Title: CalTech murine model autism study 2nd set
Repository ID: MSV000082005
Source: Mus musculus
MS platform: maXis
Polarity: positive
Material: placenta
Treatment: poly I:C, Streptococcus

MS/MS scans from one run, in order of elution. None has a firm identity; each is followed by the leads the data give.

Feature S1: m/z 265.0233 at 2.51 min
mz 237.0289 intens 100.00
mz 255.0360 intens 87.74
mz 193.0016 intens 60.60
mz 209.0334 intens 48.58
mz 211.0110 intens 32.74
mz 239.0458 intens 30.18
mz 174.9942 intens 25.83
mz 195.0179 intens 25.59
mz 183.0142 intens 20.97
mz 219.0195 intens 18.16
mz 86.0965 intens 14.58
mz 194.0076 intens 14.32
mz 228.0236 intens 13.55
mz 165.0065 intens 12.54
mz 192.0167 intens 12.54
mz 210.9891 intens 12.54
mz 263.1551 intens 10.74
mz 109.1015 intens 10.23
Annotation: Neutral losses: CO to 237.0289, CH2O2 to 219.0195. No confident formula. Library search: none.

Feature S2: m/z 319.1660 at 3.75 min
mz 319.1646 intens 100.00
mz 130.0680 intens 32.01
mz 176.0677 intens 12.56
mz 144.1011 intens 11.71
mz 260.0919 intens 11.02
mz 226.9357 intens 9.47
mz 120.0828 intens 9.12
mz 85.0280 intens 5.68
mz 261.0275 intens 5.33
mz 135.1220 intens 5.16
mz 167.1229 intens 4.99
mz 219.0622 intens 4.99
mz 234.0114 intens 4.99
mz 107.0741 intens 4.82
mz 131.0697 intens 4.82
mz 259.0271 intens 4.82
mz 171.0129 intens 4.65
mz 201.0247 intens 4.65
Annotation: Neutral losses: C3H9N to 260.0919. Tentative composition C17H23N2O4+.

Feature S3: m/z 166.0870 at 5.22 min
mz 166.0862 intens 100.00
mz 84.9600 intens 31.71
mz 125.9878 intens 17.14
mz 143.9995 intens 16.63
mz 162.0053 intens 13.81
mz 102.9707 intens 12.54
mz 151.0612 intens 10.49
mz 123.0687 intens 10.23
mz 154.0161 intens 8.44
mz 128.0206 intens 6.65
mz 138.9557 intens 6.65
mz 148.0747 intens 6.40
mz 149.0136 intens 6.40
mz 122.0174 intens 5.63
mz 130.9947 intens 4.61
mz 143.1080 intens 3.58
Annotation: Tentative composition C9H12NO2+.
